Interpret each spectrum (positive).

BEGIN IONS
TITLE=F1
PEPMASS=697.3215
301.2042 23
621.2669 14
643.2884 54
644.2947 24
645.2900 10
661.3000 60
662.3045 37
679.3097 100 C36H48NaO11+ loss of H2O
680.3120 54
681.3124 18
END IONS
Ion formula probably C36H50NaO12+. Confidence 0.61. Retention time: 374 s.

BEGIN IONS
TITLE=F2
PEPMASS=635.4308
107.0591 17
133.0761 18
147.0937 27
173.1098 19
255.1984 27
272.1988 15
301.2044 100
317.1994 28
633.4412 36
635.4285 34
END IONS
Fragments with one fitting formula: 133.0761 C8H9N2+. Retention time: 376 s.

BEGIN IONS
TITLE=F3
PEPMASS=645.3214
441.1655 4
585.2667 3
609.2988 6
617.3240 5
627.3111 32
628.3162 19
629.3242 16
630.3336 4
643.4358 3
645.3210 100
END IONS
Neutral losses: H2O to 627.3111, CO to 617.3240, 2 H2O to 609.2988. Retention time: 385 s.

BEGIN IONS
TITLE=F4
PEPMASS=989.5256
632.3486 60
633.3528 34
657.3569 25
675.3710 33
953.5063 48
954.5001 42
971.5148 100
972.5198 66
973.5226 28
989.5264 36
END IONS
Neutral losses: H2O to 971.5148. Retention time: 389 s.

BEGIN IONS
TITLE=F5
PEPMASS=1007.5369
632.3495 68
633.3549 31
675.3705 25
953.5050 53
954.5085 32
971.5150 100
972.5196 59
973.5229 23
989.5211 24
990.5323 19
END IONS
Neutral losses: H2O to 989.5211, 2 H2O to 971.5150, 3 H2O to 953.5050. Retention time: 389 s.

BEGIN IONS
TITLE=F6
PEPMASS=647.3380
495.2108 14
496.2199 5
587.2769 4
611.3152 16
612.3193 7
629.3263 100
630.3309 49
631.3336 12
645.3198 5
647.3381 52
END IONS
Neutral losses: H2O to 629.3263, 2 H2O to 611.3152. Retention time: 390 s.

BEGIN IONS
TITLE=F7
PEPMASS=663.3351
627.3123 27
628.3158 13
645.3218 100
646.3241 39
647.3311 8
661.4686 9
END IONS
Neutral losses: H2O to 645.3218, 2 H2O to 627.3123. Retention time: 397 s.

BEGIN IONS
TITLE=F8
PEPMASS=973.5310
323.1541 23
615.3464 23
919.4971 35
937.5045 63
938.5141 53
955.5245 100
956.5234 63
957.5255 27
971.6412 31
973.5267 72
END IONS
Neutral losses: 2 H2O to 937.5045, 3 H2O to 919.4971. Retention time: 398 s.

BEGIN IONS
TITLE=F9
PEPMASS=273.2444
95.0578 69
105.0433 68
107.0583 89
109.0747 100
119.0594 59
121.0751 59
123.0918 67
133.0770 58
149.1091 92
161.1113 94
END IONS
Unassigned. Retention time: 416 s.

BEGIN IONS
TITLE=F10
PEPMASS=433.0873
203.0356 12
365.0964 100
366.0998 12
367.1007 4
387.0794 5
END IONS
Ranked ion formulas (unconfirmed): C18H22N2NaO5S2+, score 0.23. Retention time: 552 s.

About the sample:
Sample origin: Tricholoma pardinum
Acquired on: impact HD
Material: mushroom fruiting body tissue
Extract: methanol
Setting: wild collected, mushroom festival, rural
Dataset: Mount Pisgah Mushrooms 2019 Samples
Accession: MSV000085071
